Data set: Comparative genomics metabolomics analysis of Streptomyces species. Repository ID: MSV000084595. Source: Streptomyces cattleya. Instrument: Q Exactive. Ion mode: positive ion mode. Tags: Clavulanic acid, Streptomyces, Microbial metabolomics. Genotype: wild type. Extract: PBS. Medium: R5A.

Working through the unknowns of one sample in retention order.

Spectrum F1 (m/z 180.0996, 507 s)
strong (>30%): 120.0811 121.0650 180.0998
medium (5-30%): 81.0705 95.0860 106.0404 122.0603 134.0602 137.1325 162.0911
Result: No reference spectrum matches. Candidate ion formulas, none certain: C8H15NNaO2+, score 0.09. Low-mass fragments fit 122.0603 C7H8NO+, 106.0404 C5H4N3+, 95.0860 C7H11+, 81.0705 C6H9+.

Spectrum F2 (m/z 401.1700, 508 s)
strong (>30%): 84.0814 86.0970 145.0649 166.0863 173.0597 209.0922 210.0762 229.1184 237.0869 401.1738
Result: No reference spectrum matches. Candidate ion formulas, none certain: C21H25N2O6+, score 0.75. The first would be C21H24N2O6 as [M+H]+. If C21H25N2O6+: assigned ions: 237.0869 C11H13N2O4+, 229.1184 C10H17N2O4+, 210.0762 C10H12NO4+, 209.0922 C10H13N2O3+, 173.0597 C11H9O2+, 166.0863 C9H12NO2+, 145.0649 C10H9O+, 86.0970 C5H12N+, 84.0814 C5H10N+.

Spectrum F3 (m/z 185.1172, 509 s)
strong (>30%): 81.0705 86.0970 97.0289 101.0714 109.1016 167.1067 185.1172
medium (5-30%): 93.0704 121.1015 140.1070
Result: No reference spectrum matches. Formula: undetermined. Mass differences fit H2O to 167.1067, CH2O2 + H2O to 121.1015. Low-mass fragments fit 140.1070 C8H14NO+, 121.1015 C9H13+, 109.1016 C8H13+, 97.0289 C5H5O2+, 93.0704 C7H9+, 81.0705 C6H9+.

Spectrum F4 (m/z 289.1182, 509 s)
strong (>30%): 170.0963 [C12H12N+] 180.0806 [C13H10N+] 216.1018 [C13H14NO2+] 272.0914 [C15H14NO4+]
medium (5-30%): 168.0807 [C12H10N+] 182.0963 [C13H12N+] 188.0705 [C11H10NO2+] 210.0912 [C14H12NO+] 226.0860 [C14H12NO2+] 289.1181 [C15H17N2O4+ (precursor)]
Result: [M+H]+ of C15H16N2O4; best candidate, uncertain: O=C(O)CCC1NC(C(=O)O)Cc2c1[nH]c1ccccc21.
Possible structures for C15H16N2O4 [M+H]+ (probability): O=C(O)CCC1NC(C(=O)O)Cc2c1[nH]c1ccccc21 57%; O=C(O)CCC1(C(=O)O)NCCc2c1[nH]c1ccccc21 4%; none of these 39%

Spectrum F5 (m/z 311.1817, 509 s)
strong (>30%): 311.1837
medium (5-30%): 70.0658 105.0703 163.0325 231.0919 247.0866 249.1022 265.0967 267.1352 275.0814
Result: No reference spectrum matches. Formula: undetermined. Low-mass fragments fit 105.0703 C8H9+, 70.0658 C4H8N+. Often a marker: 70.0658 (proline immonium); isomers are possible.

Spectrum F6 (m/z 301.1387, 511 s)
strong (>30%): 70.0658 [C4H8N+] 116.0709 [C5H10NO2+] 158.1176 [C8H16NO2+] 255.1325
medium (5-30%): 72.0815 [C4H10N+] 84.0814 [C5H10N+] 86.0970 [C5H12N+] 112.1125 [C7H14N+] 128.0708 [C6H10NO2+] 146.0812 [C6H12NO3+]
Result: Ion C13H21N2O6+, likely [M+H]+ of C13H20N2O6; structure open. This scan alone may not settle the call.
Possible structures for C13H20N2O6 [M+H]+ (probability): CCC(C)C(NC(=O)C(=O)O)C(=O)N1CCCC1C(=O)O (in silico) 6%; CC(C)CC(NC(=O)C(=O)O)C(=O)N1CCCC1C(=O)O (in silico) 4%; none of these 90%

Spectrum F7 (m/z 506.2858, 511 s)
strong (>30%): 120.0810 [C8H10N+] 121.0844 122.0602 [C7H8NO+] 140.0706 [C7H10NO2+] 158.0812 [C7H12NO3+] 176.0917 [C7H14NO4+] 186.0760 [C8H12NO4+] 390.2102 408.2207
medium (5-30%): 187.0795
Result: Ion C26H40N3O7+, likely [M+H]+ of C26H39N3O7; structure open.

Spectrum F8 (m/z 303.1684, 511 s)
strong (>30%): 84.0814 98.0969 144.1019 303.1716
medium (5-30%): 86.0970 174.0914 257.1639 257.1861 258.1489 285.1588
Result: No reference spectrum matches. Formula: undetermined. Mass differences fit CH2O2 to 257.1639. Low-mass fragments fit 144.1019 C7H14NO2+, 98.0969 C6H12N+, 86.0970 C5H12N+, 84.0814 C5H10N+. Often a marker: 84.0814 (lysine or pipecolate immonium); isomers are possible.

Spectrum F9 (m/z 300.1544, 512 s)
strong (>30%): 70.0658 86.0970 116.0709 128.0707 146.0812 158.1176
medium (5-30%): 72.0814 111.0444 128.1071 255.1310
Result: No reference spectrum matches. Formula: undetermined. Low-mass fragments fit 158.1176 C8H16NO2+, 146.0812 C6H12NO3+, 128.1071 C7H14NO+, 128.0707 C6H10NO2+, 116.0709 C5H10NO2+, 111.0444 C6H7O2+, 86.0970 C5H12N+, 72.0814 C4H10N+, 70.0658 C4H8N+. Often a marker: 86.0970 (leucine or isoleucine immonium), 70.0658 (proline immonium); isomers are possible.

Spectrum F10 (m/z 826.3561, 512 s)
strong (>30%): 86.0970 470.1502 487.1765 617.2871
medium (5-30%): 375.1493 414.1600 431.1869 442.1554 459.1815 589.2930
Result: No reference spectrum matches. Formula: undetermined. Low-mass fragments fit 86.0970 C5H12N+. Often a marker: 86.0970 (leucine or isoleucine immonium); isomers are possible.

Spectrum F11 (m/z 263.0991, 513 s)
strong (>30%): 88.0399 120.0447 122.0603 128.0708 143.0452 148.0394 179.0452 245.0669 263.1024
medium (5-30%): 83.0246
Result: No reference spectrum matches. Formula: undetermined. Low-mass fragments fit 143.0452 C5H7N2O3+, 128.0708 C6H10NO2+, 122.0603 C7H8NO+, 88.0399 C3H6NO2+, 83.0246 C3H3N2O+.

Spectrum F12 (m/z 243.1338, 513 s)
strong (>30%): 86.0970 [C5H12N+] 117.0549 [C5H9O3+]
medium (5-30%): 70.0659 [C4H8N+] 72.0815 [C4H10N+] 84.0450 [C4H6NO+] 99.0445 [C5H7O2+] 116.0709 [C5H10NO2+] 127.0392 [C6H7O3+] 130.0501 [C5H8NO3+] 197.1293 [C10H17N2O2+]
Result: Ion C11H19N2O4+, likely [M+H]+ of C11H18N2O4; structure open.

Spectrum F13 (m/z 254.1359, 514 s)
strong (>30%): 72.0815 [C4H10N+] 137.0575 [C6H10NaO2+] 140.0683 [C5H11NNaO2+] 208.0968 254.1364 [C11H21NNaO4+ (precursor)]
medium (5-30%): 105.0702 [C8H9+] 132.0809 [C9H10N+] 134.0964 [C9H12N+] 162.0913 [C10H12NO+] 236.1259 [C11H19NNaO3+]
Result: Ion C11H21NNaO4+, likely [M+Na]+ of C11H21NO4; structure open. Another ion of the same compound would help confirm this.

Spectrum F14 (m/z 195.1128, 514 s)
strong (>30%): 70.0658 [C4H8N+] 72.0815 [C4H10N+] 98.0605 [C5H8NO+] 151.1229 [C9H15N2+] 169.1335
medium (5-30%): 84.0449 [C4H6NO+] 124.1124 [C8H14N+] 125.0602 [C7H9O2+] 137.0600 [C8H9O2+] 179.1194
Result: Ion C10H15N2O2+, likely [M+H]+ of C10H14N2O2; structure open.

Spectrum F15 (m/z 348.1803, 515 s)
strong (>30%): 120.0810 [C8H10N+] 185.0558
medium (5-30%): 84.0813 [C5H10N+] 115.0504 116.0709 [C5H10NO2+] 143.0452 166.0863 [C9H12NO2+] 173.0948 221.1282 253.1161
Result: Ion C19H26NO5+, likely [M+H]+ of C19H25NO5; structure open.

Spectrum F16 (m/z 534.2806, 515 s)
strong (>30%): 120.0809 [C8H10N+] 122.0601 [C7H8NO+] 140.0705 [C7H10NO2+] 218.1020 [C9H16NO5+] 228.0864 [C10H14NO5+] 299.1598 [C14H23N2O5+] 417.2012 435.2120 [C22H31N2O7+] 534.2797 [C27H40N3O8+ (precursor)]
medium (5-30%): 158.0811 [C7H12NO3+]
Result: Tentatively CC(=O)OC1CCN(C(=O)C(N)C(C)C)C1C(CC(=O)O)OC(=O)C(Cc1ccccc1)NC(=O)C(C)C or a related isomer (C27H39N3O8, [M+H]+).
Possible structures for C27H39N3O8 [M+H]+ (probability): CC(=O)OC1CCN(C(=O)C(N)C(C)C)C1C(CC(=O)O)OC(=O)C(Cc1ccccc1)NC(=O)C(C)C 40%; none of these 60%

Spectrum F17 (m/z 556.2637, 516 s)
strong (>30%): 86.0970 [C5H12N+] 136.0618 277.1521 [C13H22N2NaO3+] 321.1418 [C14H22N2NaO5+] 556.2693 [C27H39N3NaO8+ (precursor)]
medium (5-30%): 70.0658 [C4H8N+] 72.0814 [C4H10N+] 84.0814 [C5H10N+] 116.0710 [C5H10NO2+] 122.0603 [C7H8NO+]
Result: Tentatively CC(=O)OC1CCN(C(=O)C(N)C(C)C)C1C(CC(=O)O)OC(=O)C(Cc1ccccc1)NC(=O)C(C)C or a related isomer (C27H39N3O8, [M+Na]+). Class: Peptidomimetics. Another ion of the same compound would help confirm this.

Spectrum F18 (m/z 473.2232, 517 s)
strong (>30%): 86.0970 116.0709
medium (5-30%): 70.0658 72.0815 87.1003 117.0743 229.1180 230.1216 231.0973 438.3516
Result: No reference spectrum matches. Formula: undetermined. Low-mass fragments fit 116.0709 C5H10NO2+, 86.0970 C5H12N+, 72.0815 C4H10N+, 70.0658 C4H8N+. Often a marker: 86.0970 (leucine or isoleucine immonium), 70.0658 (proline immonium); isomers are possible.

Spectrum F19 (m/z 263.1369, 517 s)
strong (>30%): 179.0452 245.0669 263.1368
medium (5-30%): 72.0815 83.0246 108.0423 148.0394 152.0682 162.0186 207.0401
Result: Tentative composition C12H20N2NaO3+. This scan alone may not settle the call.

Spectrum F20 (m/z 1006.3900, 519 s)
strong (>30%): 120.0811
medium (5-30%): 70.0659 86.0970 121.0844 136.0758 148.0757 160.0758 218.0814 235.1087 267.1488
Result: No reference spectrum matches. Formula: undetermined. Low-mass fragments fit 136.0758 C8H10NO+, 120.0811 C8H10N+, 86.0970 C5H12N+. Often a marker: 136.0758 (tyrosine immonium), 120.0811 (phenylalanine immonium), 86.0970 (leucine or isoleucine immonium); isomers are possible.

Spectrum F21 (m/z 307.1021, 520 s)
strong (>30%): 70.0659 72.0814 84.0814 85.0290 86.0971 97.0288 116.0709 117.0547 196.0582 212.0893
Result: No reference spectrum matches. Formula: undetermined. Low-mass fragments fit 117.0547 C5H9O3+, 116.0709 C5H10NO2+, 97.0288 C5H5O2+, 86.0971 C5H12N+, 85.0290 C4H5O2+, 84.0814 C5H10N+, 72.0814 C4H10N+. Often a marker: 86.0971 (leucine or isoleucine immonium), 84.0814 (lysine or pipecolate immonium); isomers are possible.

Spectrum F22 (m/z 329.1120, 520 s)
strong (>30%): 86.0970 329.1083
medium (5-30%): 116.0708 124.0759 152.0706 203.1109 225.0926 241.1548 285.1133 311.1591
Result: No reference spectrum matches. Formula: undetermined. Low-mass fragments fit 152.0706 C8H10NO2+, 124.0759 C7H10NO+, 116.0708 C5H10NO2+, 86.0970 C5H12N+. Often a marker: 86.0970 (leucine or isoleucine immonium); isomers are possible.

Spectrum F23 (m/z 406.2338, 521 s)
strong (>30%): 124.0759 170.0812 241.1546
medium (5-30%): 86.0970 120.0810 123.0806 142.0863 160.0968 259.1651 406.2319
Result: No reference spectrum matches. Candidate ion formulas, none certain: C21H32N3O5+, score 0.68. The first would be C21H31N3O5 as [M+H]+. If C21H32N3O5+: main product ions: 259.1651 C12H23N2O4+, 241.1546 C12H21N2O3+, 170.0812 C8H12NO3+, 160.0968 C7H14NO3+, 142.0863 C7H12NO2+, 124.0759 C7H10NO+, 123.0806 C8H11O+, 120.0810 C8H10N+, 86.0970 C5H12N+.

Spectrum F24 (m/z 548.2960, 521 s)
strong (>30%): 120.0809 [C8H10N+] 122.0602 [C7H8NO+] 140.0705 [C7H10NO2+] 218.1021 [C9H16NO5+] 228.0864 [C10H14NO5+]
medium (5-30%): 158.0811 [C7H12NO3+] 299.1598 [C14H23N2O5+] 431.2171 [C23H31N2O6+] 449.2276 [C23H33N2O7+] 548.2952 [C28H42N3O8+ (precursor)]
Result: Tentatively Detoxin D1, CCC(C)C(=O)NC(Cc1ccccc1)C(=O)OC(CC(=O)O)C1C(OC(C)=O)CCN1C(=O)C(N)C(C)C or a related isomer (C28H41N3O8, [M+H]+). Class: Peptidomimetics.
Possible structures for C28H41N3O8 [M+H]+ (probability): Detoxin D1, CCC(C)C(=O)NC(Cc1ccccc1)C(=O)OC(CC(=O)O)C1C(OC(C)=O)CCN1C(=O)C(N)C(C)C 14%; none of these 86%

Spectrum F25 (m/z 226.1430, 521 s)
strong (>30%): 81.0705 [C6H9+] 86.0970 [C5H12N+] 93.0704 [C7H9+] 95.0860 [C7H11+] 99.0809 [C6H11O+] 107.0859 [C8H11+] 139.0754 [C8H11O2+]
medium (5-30%): 97.0652 [C6H9O+] 149.1324 [C11H17+] 210.0759
Result: Tentative composition C12H20NO3+.

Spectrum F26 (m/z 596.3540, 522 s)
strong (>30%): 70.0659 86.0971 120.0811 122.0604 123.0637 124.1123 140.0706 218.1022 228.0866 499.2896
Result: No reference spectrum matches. Formula: undetermined. Low-mass fragments fit 140.0706 C7H10NO2+, 124.1123 C8H14N+, 122.0604 C7H8NO+, 120.0811 C8H10N+, 86.0971 C5H12N+. Often a marker: 120.0811 (phenylalanine immonium), 86.0971 (leucine or isoleucine immonium); isomers are possible.

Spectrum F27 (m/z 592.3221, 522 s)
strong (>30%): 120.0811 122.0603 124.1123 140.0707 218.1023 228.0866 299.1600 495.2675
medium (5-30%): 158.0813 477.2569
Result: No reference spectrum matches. Formula: undetermined. Low-mass fragments fit 158.0813 C7H12NO3+, 140.0707 C7H10NO2+, 124.1123 C8H14N+, 122.0603 C7H8NO+, 120.0811 C8H10N+. Often a marker: 120.0811 (phenylalanine immonium); isomers are possible.

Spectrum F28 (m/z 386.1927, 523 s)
strong (>30%): 70.0658 [C4H8N+] 86.0970 [C5H12N+] 102.0554 [C4H8NO2+] 116.0710 [C5H10NO2+]
medium (5-30%): 72.0814 [C4H10N+] 84.0450 [C4H6NO+] 84.0813 [C5H10N+] 127.0867 [C6H11N2O+] 197.0922 [C9H13N2O3+] 198.0958
Result: Ion C17H28N3O7+, likely [M+H]+ of C17H27N3O7; structure open.

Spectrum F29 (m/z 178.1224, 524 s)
strong (>30%): 81.0705 [C6H9+] 93.0704 [C7H9+] 95.0860 [C7H11+] 107.0859 [C8H11+] 121.0650 [C8H9O+] 135.0805 [C9H11O+] 135.1169 [C10H15+] 137.1325
medium (5-30%): 79.0549 [C6H7+] 134.1046
Result: Tentative composition C11H16NO+.

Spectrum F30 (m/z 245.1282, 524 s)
strong (>30%): 70.0658 [C4H8N+] 71.0692 120.0810 [C8H10N+] 121.0844
medium (5-30%): 86.0970 [C5H12N+] 98.0605 [C5H8NO+] 154.0740 [C7H10N2O2+•] 155.0774 173.1157 218.1370
Result: Likely cyclo(L-Phe-D-Pro), O=C1NC(Cc2ccccc2)C(=O)N2CCCC12 or a close isomer (C14H16N2O2, [M+H]+).
Possible structures for C14H16N2O2 [M+H]+ (probability): cyclo(L-Phe-D-Pro), O=C1NC(Cc2ccccc2)C(=O)N2CCCC12 86%; none of these 14%

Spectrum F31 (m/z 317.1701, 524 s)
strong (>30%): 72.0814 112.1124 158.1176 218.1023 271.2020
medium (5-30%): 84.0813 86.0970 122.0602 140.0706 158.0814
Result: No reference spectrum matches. Candidate ion formulas, none certain: C14H25N2O6+, score 0.88. The first would be C14H24N2O6 as [M+H]+. If C14H25N2O6+: main product ions: 218.1023 C9H16NO5+, 158.1176 C8H16NO2+, 158.0814 C7H12NO3+, 140.0706 C7H10NO2+, 122.0602 C7H8NO+, 112.1124 C7H14N+, 86.0970 C5H12N+, 84.0813 C5H10N+, 72.0814 C4H10N+.

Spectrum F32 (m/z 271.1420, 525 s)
strong (>30%): 72.0815 [C4H10N+] 225.1392 [C15H17N2+] 271.1446 [C16H19N2O2+ (precursor)]
medium (5-30%): 84.0450 [C4H6NO+] 86.0970 [C5H12N+] 118.0866 [C5H12NO2+] 126.0552 [C6H8NO2+] 154.0498 182.0839 [C12H10N2+•] 248.1284
Result: Ion C16H19N2O2+, likely [M+H]+ of C16H18N2O2; structure open.

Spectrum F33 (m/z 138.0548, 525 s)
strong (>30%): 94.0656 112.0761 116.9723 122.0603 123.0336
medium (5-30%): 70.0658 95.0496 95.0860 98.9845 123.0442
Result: Composition C7H8NO2+; not identified further. Some main peaks are unassigned, so the spectrum may be mixed.

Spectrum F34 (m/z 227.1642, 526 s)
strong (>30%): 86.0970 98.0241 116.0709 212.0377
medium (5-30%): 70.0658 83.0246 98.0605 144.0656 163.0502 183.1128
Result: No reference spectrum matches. Formula: undetermined.
